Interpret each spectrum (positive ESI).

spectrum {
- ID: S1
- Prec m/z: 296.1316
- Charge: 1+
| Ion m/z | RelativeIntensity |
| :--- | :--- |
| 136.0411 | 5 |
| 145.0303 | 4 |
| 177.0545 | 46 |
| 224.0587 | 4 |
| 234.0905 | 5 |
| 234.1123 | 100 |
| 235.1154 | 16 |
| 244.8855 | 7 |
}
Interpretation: Candidate ion formulas, none certain: C15H22NO3S+ 0.67. The first would be C15H21NO3S as [M+H]+. Under C15H22NO3S+: assigned ions: 234.1123 C13H16NO3+, 177.0545 C10H9O3+. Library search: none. Observed at 83 s.

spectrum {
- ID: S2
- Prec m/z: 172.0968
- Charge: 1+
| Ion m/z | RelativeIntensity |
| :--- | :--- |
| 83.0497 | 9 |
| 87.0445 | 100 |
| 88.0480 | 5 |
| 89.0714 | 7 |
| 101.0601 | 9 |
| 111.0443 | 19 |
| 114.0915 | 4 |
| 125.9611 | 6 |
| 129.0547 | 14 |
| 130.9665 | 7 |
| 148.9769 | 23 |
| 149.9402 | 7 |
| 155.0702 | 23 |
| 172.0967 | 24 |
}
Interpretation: Ion formula probably C8H14NO3+. Confidence 0.80. Observed at 82 s.
Assigned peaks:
83.0497 = C5H7O+
87.0445 = C4H7O2+
101.0601 = C5H9O2+
111.0443 = C6H7O2+
114.0915 = C6H12NO+
129.0547 = C6H9O3+
155.0702 = C8H11O3+
172.0967 = precursor

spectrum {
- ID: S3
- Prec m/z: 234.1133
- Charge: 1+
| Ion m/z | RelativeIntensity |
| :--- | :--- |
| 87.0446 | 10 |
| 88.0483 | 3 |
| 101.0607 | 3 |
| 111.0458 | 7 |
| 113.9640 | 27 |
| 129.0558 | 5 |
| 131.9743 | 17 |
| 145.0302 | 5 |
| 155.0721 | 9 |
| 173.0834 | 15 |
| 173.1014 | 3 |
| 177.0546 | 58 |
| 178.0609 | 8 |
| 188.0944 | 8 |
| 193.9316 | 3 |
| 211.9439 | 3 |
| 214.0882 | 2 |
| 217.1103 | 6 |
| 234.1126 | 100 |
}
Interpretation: Likely formula C13H15NO3 ([M+H]+, ion C13H16NO3+). Confidence 0.73. Observed at 83 s.
Assigned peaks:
87.0446 = C4H7O2+
101.0607 = C5H9O2+
129.0558 = C6H9O3+
173.0834 = C11H11NO+•
177.0546 = C10H9O3+
217.1103 = C13H15NO2+•
234.1126 = precursor

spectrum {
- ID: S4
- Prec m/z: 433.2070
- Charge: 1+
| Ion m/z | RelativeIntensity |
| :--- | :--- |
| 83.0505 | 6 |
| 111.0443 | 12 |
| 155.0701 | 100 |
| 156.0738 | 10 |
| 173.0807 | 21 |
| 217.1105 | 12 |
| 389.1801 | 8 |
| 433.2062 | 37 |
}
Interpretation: [M+H]+ of C20H32O10; best candidate, uncertain: 1,4,7,14,17,20-hexaoxacyclohexacosane-8,13,21,26-tetrone, O=C1CCCCC(=O)OCCOCCOC(=O)CCCCC(=O)OCCOCCO1. Class: Carboxylic acids and derivatives. Confidence 0.67. Observed at 82 s.
Candidates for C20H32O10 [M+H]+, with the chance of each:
1,4,7,14,17,20-hexaoxacyclohexacosane-8,13,21,26-tetrone, O=C1CCCCC(=O)OCCOCCOC(=O)CCCCC(=O)OCCOCCO1: 0.67
something else: 0.33
Assigned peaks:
111.0443 = C6H7O2+
155.0701 = C8H11O3+
173.0807 = C8H13O4+
389.1801 = C18H29O9+
433.2062 = precursor

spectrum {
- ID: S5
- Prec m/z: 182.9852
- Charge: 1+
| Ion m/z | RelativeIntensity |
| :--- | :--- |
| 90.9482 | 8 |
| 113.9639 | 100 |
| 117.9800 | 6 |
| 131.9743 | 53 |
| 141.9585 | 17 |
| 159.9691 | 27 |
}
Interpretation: Reads as inorganic or metal-containing ion. Confidence 0.80. Observed at 83 s.

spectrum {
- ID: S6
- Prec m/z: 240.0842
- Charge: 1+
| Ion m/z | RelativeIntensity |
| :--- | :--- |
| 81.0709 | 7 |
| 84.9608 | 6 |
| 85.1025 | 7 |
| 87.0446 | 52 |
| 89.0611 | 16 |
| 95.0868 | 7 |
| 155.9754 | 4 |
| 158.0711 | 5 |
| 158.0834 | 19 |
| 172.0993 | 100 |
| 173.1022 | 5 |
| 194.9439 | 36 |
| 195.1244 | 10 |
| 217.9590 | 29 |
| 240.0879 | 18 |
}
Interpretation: The ion is C9H15NNaO5+. Another ion of the same compound would help confirm this. Some main peaks are unassigned, so the spectrum may be mixed. Observed at 86 s.

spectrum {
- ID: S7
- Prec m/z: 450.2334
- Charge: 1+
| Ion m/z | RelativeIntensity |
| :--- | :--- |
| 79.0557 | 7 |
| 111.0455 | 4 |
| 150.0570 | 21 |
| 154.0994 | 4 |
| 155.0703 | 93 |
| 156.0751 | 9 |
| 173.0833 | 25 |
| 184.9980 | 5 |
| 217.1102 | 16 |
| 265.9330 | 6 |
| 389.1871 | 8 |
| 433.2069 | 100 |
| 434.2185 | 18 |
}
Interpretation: Ion formula probably C20H36NO10+. Class: Carboxylic acids and derivatives. Confidence 0.88. Observed at 85 s.
Assigned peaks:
155.0703 = C8H11O3+
173.0833 = C11H11NO+•
217.1102 = C13H15NO2+•
433.2069 = C20H33O10+

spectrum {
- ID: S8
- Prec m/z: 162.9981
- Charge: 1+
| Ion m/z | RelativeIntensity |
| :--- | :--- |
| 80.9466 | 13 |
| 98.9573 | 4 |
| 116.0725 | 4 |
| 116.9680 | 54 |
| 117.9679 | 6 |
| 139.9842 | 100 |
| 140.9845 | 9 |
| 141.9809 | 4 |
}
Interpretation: Reads as inorganic or metal-containing ion. Confidence 0.80. Observed at 83 s.

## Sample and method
Organism: Zea mays
Acquired on: Q-Exactive
Method: Q-Exactive LC-MS/MS
Project: 3D-Maize I
